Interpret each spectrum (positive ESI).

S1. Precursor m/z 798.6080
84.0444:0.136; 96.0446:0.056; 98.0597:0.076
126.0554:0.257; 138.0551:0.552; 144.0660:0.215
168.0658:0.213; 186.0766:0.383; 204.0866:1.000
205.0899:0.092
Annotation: Small ions: 144.0660 C6H10NO3+, 126.0554 C6H8NO2+, 84.0444 C4H6NO+. No confident formula. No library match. RT 21.7 min.

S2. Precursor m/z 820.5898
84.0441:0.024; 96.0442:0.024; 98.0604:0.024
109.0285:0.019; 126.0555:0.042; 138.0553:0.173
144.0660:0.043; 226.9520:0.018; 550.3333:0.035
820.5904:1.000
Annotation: Small ions: 144.0660 C6H10NO3+, 126.0555 C6H8NO2+, 84.0441 C4H6NO+. No confident formula. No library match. RT 21.7 min.

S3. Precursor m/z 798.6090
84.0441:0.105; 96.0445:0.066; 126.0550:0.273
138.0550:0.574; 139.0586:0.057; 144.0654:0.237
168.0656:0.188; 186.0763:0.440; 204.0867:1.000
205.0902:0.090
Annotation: Small ions: 144.0654 C6H10NO3+, 84.0441 C4H6NO+. No confident formula. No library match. RT 21.7 min.

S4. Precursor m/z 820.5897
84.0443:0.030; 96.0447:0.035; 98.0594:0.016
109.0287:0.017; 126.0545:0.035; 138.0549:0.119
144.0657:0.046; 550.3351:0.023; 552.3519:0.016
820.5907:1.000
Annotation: Small ions: 144.0657 C6H10NO3+, 84.0443 C4H6NO+. No confident formula. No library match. RT 21.7 min.

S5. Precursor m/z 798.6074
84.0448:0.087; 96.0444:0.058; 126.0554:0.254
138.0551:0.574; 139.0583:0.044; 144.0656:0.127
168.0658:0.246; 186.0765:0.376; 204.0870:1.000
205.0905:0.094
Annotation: Small ions: 144.0656 C6H10NO3+, 126.0554 C6H8NO2+, 84.0448 C4H6NO+. No confident formula. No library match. RT 21.7 min.

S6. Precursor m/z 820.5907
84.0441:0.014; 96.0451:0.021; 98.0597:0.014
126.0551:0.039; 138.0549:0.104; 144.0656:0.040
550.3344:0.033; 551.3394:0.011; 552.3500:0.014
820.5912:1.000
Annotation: Small ions: 144.0656 C6H10NO3+, 96.0451 C5H6NO+, 84.0441 C4H6NO+. No confident formula. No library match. RT 21.8 min.

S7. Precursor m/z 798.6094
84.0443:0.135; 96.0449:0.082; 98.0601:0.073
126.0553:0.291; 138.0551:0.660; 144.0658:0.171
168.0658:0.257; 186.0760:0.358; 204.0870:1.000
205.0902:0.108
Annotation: Small ions: 144.0658 C6H10NO3+, 96.0449 C5H6NO+, 84.0443 C4H6NO+. No confident formula. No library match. RT 21.8 min.

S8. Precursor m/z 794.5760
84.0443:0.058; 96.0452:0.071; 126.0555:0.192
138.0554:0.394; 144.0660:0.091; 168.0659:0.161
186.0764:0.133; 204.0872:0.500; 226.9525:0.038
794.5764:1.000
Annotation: Small ions: 144.0660 C6H10NO3+, 138.0554 C7H8NO2+, 126.0555 C6H8NO2+, 96.0452 C5H6NO+, 84.0443 C4H6NO+. No confident formula. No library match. RT 21.8 min.

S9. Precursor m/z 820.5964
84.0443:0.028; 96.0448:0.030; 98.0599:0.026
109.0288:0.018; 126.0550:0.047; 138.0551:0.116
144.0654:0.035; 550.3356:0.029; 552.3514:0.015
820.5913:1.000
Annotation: Small ions: 144.0654 C6H10NO3+, 109.0288 C6H5O2+, 96.0448 C5H6NO+, 84.0443 C4H6NO+. No confident formula. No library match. RT 21.8 min.

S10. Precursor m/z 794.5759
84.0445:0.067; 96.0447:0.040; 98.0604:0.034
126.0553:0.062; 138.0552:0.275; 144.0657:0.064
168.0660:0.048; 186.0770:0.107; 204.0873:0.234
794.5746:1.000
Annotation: Small ions: 144.0657 C6H10NO3+, 84.0445 C4H6NO+. No confident formula. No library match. RT 21.8 min.

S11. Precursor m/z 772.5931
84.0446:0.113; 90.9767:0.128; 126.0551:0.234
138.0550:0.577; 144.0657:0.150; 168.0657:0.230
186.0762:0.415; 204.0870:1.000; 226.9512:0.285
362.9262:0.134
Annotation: Small ions: 144.0657 C6H10NO3+, 84.0446 C4H6NO+. No confident formula. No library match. RT 21.8 min.

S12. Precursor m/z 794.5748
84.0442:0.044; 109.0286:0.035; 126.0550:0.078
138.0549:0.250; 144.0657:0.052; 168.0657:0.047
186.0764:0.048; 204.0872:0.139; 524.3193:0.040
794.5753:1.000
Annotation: Small ions: 144.0657 C6H10NO3+, 84.0442 C4H6NO+. No confident formula. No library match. RT 21.9 min.

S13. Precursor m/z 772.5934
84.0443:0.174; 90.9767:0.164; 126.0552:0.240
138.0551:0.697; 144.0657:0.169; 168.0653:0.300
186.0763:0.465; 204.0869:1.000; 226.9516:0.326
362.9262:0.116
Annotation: Small ions: 144.0657 C6H10NO3+, 84.0443 C4H6NO+. No confident formula. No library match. RT 21.9 min.

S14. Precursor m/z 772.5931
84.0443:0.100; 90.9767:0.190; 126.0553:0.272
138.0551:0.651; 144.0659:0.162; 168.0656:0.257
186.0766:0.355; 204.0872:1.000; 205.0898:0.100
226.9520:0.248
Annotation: Small ions: 144.0659 C6H10NO3+, 84.0443 C4H6NO+. No confident formula. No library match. RT 21.9 min.

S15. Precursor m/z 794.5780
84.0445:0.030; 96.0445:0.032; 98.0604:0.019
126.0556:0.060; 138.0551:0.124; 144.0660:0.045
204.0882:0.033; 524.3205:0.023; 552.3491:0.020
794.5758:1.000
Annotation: Small ions: 144.0660 C6H10NO3+, 126.0556 C6H8NO2+, 84.0445 C4H6NO+. No confident formula. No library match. RT 21.9 min.

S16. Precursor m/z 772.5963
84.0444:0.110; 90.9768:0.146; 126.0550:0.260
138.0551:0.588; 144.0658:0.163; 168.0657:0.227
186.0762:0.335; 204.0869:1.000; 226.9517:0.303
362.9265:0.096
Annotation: Small ions: 144.0658 C6H10NO3+, 84.0444 C4H6NO+. No confident formula. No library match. RT 21.9 min.

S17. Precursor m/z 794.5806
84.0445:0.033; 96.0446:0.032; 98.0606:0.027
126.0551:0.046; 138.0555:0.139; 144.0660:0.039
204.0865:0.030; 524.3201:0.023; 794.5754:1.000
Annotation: Small ions: 144.0660 C6H10NO3+, 138.0555 C7H8NO2+, 98.0606 C5H8NO+, 84.0445 C4H6NO+. No confident formula. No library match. RT 21.9 min.

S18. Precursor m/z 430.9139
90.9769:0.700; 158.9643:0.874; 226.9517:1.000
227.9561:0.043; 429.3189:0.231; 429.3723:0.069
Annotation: Reads as inorganic or metal-containing ion. Estimated probability 0.80. RT 22.0 min.

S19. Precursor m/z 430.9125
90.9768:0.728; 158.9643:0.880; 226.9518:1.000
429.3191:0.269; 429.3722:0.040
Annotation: Reads as inorganic or metal-containing ion. Estimated probability 0.80. RT 22.0 min.

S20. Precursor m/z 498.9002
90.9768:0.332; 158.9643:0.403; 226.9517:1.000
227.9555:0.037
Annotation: Reads as inorganic or metal-containing ion. Estimated probability 0.80. RT 22.0 min.

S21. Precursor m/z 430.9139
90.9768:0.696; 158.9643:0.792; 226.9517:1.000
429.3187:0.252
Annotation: Reads as inorganic or metal-containing ion. Estimated probability 0.80. RT 22.0 min.

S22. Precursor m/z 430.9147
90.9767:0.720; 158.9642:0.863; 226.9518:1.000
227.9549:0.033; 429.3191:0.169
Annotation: Reads as inorganic or metal-containing ion. Estimated probability 0.80. RT 22.1 min.

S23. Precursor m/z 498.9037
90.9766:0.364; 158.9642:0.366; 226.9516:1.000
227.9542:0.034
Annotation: Probably not a sample metabolite as such: salt cluster ion, C7H3O10F6Na6+. Estimated probability 0.96. RT 22.1 min.

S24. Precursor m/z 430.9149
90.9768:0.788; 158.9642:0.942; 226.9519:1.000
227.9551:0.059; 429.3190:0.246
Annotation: Reads as inorganic or metal-containing ion. Estimated probability 0.80. RT 22.2 min.

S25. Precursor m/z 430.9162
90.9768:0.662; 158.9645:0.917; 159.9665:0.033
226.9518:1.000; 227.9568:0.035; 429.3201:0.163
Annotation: Reads as inorganic or metal-containing ion. This scan alone may not settle the call. Estimated probability 0.75. RT 22.2 min.

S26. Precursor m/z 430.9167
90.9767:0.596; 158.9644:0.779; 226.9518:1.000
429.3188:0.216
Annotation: Reads as inorganic or metal-containing ion. This scan alone may not settle the call. Estimated probability 0.72. RT 22.3 min.

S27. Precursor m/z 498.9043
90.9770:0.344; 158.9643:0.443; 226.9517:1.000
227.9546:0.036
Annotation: Probably not a sample metabolite as such: salt cluster ion, C7H3O10F6Na6+. Estimated probability 0.96. RT 22.3 min.

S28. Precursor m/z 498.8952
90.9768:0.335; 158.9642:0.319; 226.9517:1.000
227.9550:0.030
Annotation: Reads as inorganic or metal-containing ion. Estimated probability 0.80. RT 22.3 min.

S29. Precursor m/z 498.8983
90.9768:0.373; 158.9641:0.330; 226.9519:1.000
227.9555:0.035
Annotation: Probably not a sample metabolite as such: salt cluster ion, C7H3O10F6Na6+. Estimated probability 0.96. RT 22.3 min.

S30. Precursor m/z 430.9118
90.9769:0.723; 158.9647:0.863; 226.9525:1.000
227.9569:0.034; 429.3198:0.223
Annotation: Reads as inorganic or metal-containing ion. Estimated probability 0.80. RT 22.3 min.

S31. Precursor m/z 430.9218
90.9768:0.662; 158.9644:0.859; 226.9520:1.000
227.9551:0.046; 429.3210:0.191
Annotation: Reads as inorganic or metal-containing ion. This scan alone may not settle the call. Estimated probability 0.65. RT 22.4 min.

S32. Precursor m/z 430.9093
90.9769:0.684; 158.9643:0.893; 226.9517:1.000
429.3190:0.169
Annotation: Reads as inorganic or metal-containing ion. Estimated probability 0.80. RT 22.4 min.

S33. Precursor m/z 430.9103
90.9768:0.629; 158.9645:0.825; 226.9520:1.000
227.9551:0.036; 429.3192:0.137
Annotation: Reads as inorganic or metal-containing ion. Estimated probability 0.80. RT 22.6 min.

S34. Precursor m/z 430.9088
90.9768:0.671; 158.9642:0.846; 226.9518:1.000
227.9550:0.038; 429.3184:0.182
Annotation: Reads as inorganic or metal-containing ion. Estimated probability 0.80. RT 22.6 min.

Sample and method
Listed for the study as a whole: Alphaproteobacteria, Gammaproteobacteria, Epsilonproteobacteria, Rubrobacteridae
Acquired on: maXis
Preparation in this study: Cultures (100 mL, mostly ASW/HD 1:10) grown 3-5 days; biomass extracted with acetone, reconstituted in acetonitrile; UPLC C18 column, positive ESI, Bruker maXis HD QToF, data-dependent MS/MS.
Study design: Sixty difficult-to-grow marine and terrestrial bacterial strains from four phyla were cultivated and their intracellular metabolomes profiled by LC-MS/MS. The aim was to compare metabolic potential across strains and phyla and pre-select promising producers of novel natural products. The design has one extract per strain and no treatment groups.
This injection: material: bacterial cells; extract: acetone extract of biomass; method: C18 reversed phase, positive ESI, maXis QToF
Data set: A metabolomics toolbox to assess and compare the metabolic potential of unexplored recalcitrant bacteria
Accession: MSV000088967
